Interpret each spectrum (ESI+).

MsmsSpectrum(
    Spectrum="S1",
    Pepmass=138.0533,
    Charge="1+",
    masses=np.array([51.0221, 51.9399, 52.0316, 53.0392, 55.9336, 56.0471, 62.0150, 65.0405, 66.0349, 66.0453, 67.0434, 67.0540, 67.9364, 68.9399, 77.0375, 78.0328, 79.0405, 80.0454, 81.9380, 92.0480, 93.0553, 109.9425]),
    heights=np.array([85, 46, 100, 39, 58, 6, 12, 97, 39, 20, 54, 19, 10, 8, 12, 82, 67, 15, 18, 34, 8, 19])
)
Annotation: Tentative composition C7H8NO2+. Likely class: Pyridines and derivatives. Estimated probability 0.64. Retention 56 s.
Peak assignments: 51.0221 = C4H3+ (C3H5NO2 lost) | 53.0392 = C4H5+ (C3H3NO2 lost) | 66.0349 = C4H4N+ (C3H4O2 lost) | 67.0540 = C5H7+ (C2HNO2 lost) | 77.0375 = C6H5+ (CH3NO2 lost) | 78.0328 = C5H4N+ (C2H4O2 lost) | 92.0480 = C6H6N+ (CH2O2 lost)

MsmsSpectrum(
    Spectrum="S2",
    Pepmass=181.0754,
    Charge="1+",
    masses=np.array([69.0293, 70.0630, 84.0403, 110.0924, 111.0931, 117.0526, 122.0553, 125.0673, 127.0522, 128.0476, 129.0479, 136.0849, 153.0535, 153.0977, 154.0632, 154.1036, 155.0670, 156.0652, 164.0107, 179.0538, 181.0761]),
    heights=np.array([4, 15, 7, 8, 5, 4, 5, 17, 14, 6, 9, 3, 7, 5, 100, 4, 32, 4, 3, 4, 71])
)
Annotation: Ion C12H9N2+, likely [M+H]+ of C12H8N2; structure open. This scan alone may not settle the call. Estimated probability 0.87. Retention 63 s.
Ranked candidates for C12H8N2 [M+H]+: 1,10-Phenanthroline, c1cnc2c(c1)ccc1cccnc12: 21% | Benzo(c)cinnoline, c1ccc2c(c1)nnc1ccccc12: 6% | not listed: 73%
Peak assignments: 127.0522 = C10H7+ (C2H2N2 lost) | 128.0476 = C9H6N+ (C3H3N lost) | 154.0632 = C11H8N+ (HCN lost) | 181.0761 = precursor

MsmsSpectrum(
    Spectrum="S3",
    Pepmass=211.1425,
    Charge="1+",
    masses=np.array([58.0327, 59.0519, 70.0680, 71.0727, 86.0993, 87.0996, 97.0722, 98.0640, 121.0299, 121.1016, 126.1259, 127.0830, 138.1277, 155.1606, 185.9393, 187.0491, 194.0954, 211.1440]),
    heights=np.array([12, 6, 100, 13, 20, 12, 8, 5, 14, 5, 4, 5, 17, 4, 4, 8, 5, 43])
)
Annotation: The ion is C11H19N2O2+. Much of the strong signal is not assigned to this ion. Retention 74 s.

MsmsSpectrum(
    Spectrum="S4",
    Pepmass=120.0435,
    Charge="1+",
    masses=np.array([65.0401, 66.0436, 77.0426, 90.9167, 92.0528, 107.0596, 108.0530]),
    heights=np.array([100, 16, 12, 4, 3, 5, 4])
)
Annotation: The ion is C7H6NO+. This scan alone may not settle the call. Much of the strong signal is not assigned to this ion. Retention 74 s.

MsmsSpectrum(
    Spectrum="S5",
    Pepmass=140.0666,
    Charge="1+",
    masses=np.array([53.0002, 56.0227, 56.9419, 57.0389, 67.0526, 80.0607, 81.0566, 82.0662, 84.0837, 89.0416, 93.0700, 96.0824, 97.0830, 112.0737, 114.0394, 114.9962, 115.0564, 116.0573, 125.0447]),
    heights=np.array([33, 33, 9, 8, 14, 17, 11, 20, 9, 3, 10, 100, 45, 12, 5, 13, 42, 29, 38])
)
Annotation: Tentative composition C5H11NNaO2+. This scan alone may not settle the call. Much of the strong signal is not assigned to this ion. Retention 74 s.

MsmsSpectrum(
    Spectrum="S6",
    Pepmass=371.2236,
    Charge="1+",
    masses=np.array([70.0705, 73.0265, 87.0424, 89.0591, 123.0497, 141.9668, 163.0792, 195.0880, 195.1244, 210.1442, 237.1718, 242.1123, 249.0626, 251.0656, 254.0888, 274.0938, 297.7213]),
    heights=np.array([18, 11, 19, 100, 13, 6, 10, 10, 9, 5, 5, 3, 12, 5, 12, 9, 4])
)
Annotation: [M+H]+ of C16H34O9, probably Octaethylene glycol, OCCOCCOCCOCCOCCOCCOCCOCCO. Likely class: Organooxygen compounds. This scan alone may not settle the call. Estimated probability 0.81. Retention 57 s.
Ranked candidates for C16H34O9 [M+H]+: Octaethylene glycol, OCCOCCOCCOCCOCCOCCOCCOCCO: 81% | not listed: 19%
Peak assignments: 87.0424 = C4H7O2+ | 89.0591 = C4H9O2+ from *CCOCCO

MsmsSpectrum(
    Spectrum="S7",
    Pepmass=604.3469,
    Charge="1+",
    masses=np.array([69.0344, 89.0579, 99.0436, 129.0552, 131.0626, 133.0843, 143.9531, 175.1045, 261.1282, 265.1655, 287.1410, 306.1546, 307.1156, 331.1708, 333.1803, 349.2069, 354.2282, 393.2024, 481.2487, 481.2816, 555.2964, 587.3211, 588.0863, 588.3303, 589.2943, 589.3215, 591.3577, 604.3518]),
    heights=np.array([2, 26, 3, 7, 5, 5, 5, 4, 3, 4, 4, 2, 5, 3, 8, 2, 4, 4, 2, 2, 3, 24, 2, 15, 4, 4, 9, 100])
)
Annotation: Precursor loses NH3 to 587.3211. Fragments with one fitting formula: 89.0579 C4H9O2+, 69.0344 C4H5O+. Often a marker: 89.0579 (polyethylene glycol unit); isomers are possible. Ranked ion formulas (unconfirmed): C30H56NO7P2+ 0.20. Retention 67 s.

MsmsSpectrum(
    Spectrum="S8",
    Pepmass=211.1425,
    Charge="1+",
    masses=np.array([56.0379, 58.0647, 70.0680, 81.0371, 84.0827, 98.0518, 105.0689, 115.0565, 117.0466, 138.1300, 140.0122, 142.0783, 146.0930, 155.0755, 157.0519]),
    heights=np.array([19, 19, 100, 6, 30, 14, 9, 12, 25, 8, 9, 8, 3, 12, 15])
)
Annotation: Tentative composition C11H19N2O2+. Much of the strong signal is not assigned to this ion. Retention 74 s.

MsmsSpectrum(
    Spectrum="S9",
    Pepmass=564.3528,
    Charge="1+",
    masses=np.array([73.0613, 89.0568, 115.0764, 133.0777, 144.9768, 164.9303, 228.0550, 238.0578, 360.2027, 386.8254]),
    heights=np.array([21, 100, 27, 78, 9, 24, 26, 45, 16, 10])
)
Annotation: Tentative composition C24H54NO13+. This scan alone may not settle the call. Much of the strong signal is not assigned to this ion. Retention 69 s.

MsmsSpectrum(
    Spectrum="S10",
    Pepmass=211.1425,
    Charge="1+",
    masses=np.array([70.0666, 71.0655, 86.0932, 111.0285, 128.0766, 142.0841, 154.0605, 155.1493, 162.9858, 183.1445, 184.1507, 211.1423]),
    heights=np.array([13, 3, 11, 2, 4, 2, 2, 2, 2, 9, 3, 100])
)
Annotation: Tentatively Cyclo(proline-leucine), CC(C)CC1NC(=O)C2CCCN2C1=O or a related isomer (C11H18N2O2, [M+H]+). Retention 71 s.

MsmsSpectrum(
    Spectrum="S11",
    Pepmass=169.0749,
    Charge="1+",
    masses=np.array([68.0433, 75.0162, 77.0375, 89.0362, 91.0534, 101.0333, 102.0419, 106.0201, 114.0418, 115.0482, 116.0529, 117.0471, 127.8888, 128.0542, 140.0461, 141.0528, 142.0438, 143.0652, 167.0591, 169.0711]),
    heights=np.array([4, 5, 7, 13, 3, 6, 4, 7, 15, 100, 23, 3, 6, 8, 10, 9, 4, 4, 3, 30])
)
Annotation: The ion is C11H9N2+. Much of the strong signal is not assigned to this ion. Retention 68 s.

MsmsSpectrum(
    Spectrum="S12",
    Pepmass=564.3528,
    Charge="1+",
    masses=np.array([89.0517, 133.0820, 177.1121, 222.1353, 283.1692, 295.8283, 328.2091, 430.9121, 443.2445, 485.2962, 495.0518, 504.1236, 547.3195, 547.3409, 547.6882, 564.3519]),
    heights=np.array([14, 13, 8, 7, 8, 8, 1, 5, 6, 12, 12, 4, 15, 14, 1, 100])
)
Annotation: The ion is C24H54NO13+. This scan alone may not settle the call. Retention 68 s.

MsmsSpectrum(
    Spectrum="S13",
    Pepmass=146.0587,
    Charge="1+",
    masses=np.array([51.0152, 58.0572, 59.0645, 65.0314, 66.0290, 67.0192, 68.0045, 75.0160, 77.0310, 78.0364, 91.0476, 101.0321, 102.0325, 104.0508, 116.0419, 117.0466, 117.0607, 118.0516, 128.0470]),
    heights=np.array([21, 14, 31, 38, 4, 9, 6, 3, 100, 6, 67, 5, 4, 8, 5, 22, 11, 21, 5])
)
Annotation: Tentative composition C9H8NO+. This scan alone may not settle the call. Much of the strong signal is not assigned to this ion. Retention 65 s.

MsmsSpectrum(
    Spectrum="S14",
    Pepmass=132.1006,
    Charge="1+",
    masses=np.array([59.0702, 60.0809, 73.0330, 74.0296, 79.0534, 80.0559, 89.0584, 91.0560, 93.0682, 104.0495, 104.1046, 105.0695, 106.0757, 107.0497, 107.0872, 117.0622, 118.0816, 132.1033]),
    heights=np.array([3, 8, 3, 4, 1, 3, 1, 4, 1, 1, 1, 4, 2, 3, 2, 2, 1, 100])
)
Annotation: Fragments with one fitting formula: 89.0584 C4H9O2+, 60.0809 C3H10N+. Retention 76 s.

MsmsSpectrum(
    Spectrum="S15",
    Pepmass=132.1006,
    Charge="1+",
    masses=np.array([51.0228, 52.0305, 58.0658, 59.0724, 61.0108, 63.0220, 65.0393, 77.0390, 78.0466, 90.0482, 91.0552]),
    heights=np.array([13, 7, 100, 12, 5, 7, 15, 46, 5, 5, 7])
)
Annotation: Ion C6H14NO2+, likely [M+H]+ of C6H13NO2; structure open. Estimated probability 0.72. Retention 76 s.
Ranked candidates: Alanine betaine, CC(C(=O)[O-])[N+](C)(C)C as [M+H]+: 29% | (2-methoxy-2-oxoethyl)-trimethylazanium, COC(=O)C[N+](C)(C)C as [M]+: 7% | Beta-alanine betaine, C[N+](C)(C)CCC(=O)[O-] as [M+H]+: 4% | (3-hydroxy-2-oxopropyl)-trimethylazanium, C[N+](C)(C)CC(=O)CO as [M]+: 4% | not listed: 56%
Peak assignments: 51.0228 = C4H3+ (C2H11NO2 lost) | 58.0658 = C3H8N+ (C3H6O2 lost) | 63.0220 = C5H3+ (CH11NO2 lost) | 65.0393 = C5H5+ (CH9NO2 lost)

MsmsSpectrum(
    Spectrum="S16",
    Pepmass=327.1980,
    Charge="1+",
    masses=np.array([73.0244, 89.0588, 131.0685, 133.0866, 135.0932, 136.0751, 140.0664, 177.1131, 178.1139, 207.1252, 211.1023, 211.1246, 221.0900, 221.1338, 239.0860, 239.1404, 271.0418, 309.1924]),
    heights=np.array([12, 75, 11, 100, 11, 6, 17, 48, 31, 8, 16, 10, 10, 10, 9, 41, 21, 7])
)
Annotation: [M+H]+ of C14H30O8, probably heptaethylene glycol, OCCOCCOCCOCCOCCOCCOCCO. Likely class: Organooxygen compounds. Estimated probability 0.71. Retention 58 s.
Ranked candidates for C14H30O8 [M+H]+: heptaethylene glycol, OCCOCCOCCOCCOCCOCCOCCO: 71% | not listed: 29%
Peak assignments: 89.0588 = C4H9O2+ from *CCOCCO | 131.0685 = C6H11O3+ | 133.0866 = C6H13O3+ from *CCOCCOCCO | 177.1131 = C8H17O4+ from *CCOCCOCCOCCO | 309.1924 = C14H29O7+ (H2O lost)

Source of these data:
Source: Antarctic bacteria
MS platform: Agilent QTOF
This injection: treatment: sodium nitroprusside (SNP)
Study: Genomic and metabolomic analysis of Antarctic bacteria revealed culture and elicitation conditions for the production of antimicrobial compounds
Keywords: Metabolome, Antarctic, Bacteria
Repository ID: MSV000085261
